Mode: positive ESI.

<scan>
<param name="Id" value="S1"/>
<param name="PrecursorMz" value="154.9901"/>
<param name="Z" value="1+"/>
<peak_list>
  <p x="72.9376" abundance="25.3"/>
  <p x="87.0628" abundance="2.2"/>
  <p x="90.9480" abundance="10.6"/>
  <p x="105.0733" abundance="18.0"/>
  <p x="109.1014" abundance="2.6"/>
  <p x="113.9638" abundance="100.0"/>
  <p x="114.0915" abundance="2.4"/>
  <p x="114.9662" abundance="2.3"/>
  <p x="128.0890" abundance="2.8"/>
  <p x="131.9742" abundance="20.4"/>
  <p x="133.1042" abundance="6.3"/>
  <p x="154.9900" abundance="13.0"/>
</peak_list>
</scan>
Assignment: Reads as inorganic or metal-containing ion. Observed at 4.8 min.

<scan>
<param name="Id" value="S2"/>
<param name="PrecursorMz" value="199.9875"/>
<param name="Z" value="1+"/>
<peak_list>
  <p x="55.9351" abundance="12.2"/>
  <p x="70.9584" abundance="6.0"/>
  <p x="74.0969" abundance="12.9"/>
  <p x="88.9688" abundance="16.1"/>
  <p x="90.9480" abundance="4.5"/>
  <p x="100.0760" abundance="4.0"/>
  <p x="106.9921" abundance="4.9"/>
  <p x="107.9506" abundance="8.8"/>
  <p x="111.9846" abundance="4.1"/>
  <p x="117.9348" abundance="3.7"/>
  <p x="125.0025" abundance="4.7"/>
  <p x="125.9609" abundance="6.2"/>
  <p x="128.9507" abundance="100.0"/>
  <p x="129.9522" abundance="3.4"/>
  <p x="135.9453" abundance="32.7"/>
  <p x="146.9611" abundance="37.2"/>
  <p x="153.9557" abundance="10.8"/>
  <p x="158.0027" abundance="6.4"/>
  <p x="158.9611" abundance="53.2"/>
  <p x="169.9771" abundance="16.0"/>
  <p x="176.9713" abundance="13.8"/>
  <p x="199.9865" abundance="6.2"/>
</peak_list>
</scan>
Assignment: Reads as inorganic or metal-containing ion. Observed at 4.8 min.

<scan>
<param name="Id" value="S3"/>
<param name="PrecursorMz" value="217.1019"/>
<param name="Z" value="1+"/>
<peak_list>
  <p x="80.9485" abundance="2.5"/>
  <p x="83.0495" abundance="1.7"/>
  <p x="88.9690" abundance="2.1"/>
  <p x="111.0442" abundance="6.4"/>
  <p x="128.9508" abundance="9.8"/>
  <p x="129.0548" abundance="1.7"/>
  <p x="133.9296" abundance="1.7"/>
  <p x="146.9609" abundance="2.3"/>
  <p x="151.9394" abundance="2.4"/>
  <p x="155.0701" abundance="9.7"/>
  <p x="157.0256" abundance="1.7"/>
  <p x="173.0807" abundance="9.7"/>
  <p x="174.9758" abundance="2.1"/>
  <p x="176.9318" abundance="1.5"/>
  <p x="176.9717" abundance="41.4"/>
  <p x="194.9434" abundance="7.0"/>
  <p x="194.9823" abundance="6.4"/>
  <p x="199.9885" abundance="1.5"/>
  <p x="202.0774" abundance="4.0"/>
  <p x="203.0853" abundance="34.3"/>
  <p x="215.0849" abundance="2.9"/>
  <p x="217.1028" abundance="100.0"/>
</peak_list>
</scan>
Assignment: Best ion formula, uncertain: C17H13+. The call may need more than this one scan. Observed at 4.9 min.

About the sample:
Mass spectrometer: Q Exactive
Preparation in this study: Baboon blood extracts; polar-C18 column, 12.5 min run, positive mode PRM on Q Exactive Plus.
Run type: standard
Method: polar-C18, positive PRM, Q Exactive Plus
Dataset: Massive UTEP BB Pos PRM 04192019
